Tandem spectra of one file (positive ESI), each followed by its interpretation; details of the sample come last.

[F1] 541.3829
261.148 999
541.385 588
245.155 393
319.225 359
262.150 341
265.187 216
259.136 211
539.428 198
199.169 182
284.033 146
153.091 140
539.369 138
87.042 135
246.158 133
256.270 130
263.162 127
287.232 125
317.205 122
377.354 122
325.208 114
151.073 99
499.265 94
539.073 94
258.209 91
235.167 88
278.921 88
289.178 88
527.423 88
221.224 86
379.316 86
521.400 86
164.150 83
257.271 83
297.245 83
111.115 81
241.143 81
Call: Ranked ion formulas (unconfirmed): C29H53N2O7+ (87% of fragment height). tR 348 s.

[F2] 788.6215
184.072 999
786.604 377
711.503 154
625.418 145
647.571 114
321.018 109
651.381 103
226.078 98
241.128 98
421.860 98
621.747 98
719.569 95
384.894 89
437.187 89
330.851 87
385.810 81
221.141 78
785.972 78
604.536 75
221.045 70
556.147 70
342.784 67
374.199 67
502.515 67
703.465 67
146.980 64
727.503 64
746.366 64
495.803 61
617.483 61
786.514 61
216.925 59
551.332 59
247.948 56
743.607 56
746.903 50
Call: Ion formula probably C44H87NO8P+. (p = 0.58). tR 400 s.
Fragment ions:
  m/z 647.571 C38H80O5P+
  m/z 184.072 C5H15NO4P+

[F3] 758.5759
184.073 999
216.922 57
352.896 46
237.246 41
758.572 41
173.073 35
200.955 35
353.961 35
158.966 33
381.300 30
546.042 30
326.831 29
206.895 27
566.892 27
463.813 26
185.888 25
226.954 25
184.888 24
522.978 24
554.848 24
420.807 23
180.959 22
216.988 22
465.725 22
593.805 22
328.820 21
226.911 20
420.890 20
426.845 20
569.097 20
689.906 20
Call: A weak lead: PC 34:2, C42H80NO8P, [M+H]+. (p = 0.56). tR 446 s.
Fragment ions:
  m/z 758.572 C42H81NO8P+ (precursor)
  m/z 184.073 C5H15NO4P+

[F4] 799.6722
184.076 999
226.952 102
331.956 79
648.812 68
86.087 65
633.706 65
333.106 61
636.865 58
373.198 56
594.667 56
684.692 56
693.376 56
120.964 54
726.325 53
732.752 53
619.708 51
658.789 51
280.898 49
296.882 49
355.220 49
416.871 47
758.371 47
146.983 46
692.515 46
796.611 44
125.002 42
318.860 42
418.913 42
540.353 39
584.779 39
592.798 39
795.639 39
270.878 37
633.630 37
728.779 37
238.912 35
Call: Probably SM 41:2;O2, C46H91N2O6P, as [M+H]+. (p = 0.74). tR 450 s.
Fragment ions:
  m/z 633.706 C43H89N2+
  m/z 619.708 C44H91+
  m/z 184.076 C12H10NO+
  m/z 146.983 C4H4O4P+
  m/z 125.002 C2H6O4P+

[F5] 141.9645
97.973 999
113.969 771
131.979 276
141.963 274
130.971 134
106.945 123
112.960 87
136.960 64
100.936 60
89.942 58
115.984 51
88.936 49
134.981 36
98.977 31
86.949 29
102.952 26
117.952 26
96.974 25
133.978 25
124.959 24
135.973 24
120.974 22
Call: Reads as inorganic or metal-containing ion. (p = 0.80). tR 458 s.

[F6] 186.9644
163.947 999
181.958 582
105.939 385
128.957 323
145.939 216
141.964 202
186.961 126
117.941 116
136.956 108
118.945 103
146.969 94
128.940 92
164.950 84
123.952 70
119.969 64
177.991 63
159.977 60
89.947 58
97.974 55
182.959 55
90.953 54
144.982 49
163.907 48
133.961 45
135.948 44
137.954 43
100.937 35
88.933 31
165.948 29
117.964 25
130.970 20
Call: Reads as inorganic or metal-containing ion. (p = 0.80). tR 458 s.

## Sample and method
Organism: Homo sapiens
MS platform: maXis
Preparation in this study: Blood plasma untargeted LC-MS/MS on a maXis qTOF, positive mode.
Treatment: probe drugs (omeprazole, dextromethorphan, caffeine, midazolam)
Material: blood plasma
Method: LC-MS/MS positive mode maXis
Clinical group: before antibiotics
Time: 300 min after dosing
Dataset: INN - Drug Metabolism Blood
